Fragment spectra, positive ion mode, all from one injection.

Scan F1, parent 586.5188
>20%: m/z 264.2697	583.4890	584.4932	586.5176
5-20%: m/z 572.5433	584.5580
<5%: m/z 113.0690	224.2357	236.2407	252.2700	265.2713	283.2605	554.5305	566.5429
The ion is C36H69NNaO3+. This ion alone may not settle the call. Retention time: 603 s.

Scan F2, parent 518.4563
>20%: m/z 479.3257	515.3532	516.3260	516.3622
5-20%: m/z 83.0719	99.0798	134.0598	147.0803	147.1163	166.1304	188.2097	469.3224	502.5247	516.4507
By mass alone: 147.1163 C11H15+, 99.0798 C6H11O+. No confident formula. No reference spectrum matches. Retention time: 605 s.

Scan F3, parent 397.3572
>20%: m/z 187.1221 [C12H15N2+]	395.3384	397.3566 [C27H45N2+ precursor]
5-20%: m/z 186.1158	188.1241	382.3338 [C26H42N2+•]	395.4002
<5%: m/z 146.0879	157.0739	160.0952	199.1239	213.1408	214.1477	325.2437
Ion formula probably C27H45N2+. Retention time: 605 s.

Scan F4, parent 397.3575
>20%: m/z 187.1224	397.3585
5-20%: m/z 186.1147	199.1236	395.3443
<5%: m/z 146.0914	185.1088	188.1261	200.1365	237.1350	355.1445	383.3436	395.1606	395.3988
Ion formula probably C27H45N2+. Retention time: 606 s.

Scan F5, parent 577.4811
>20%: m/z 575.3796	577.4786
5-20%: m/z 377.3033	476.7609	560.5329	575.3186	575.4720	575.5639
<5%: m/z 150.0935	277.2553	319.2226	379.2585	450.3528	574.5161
The ion is C34H66NaO5+. This ion alone may not settle the call. Retention time: 606 s.

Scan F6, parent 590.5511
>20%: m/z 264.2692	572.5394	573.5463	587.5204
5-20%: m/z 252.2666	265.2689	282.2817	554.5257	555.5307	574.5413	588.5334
Ion formula probably C38H72NO3+. This ion alone may not settle the call. Retention time: 605 s.

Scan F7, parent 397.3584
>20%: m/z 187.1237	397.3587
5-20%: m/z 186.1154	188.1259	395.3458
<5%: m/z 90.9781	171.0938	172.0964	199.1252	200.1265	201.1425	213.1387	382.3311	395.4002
Ion formula probably C27H45N2+. This scan alone may not settle the call. Retention time: 607 s.

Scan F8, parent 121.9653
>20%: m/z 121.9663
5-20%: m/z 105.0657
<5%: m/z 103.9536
Reads as inorganic or metal-containing ion. This scan alone may not settle the call. Retention time: 608 s.

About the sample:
Organism or sample type: Homo sapiens
Instrument: maXis
Study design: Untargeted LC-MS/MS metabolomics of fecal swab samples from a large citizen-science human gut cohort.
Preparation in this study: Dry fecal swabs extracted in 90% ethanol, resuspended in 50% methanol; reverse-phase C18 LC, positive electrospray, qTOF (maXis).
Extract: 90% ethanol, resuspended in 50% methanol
Clinical group: unhealthy (not otherwise specified)
Material: feces
Project: AmericanGut3K dataset
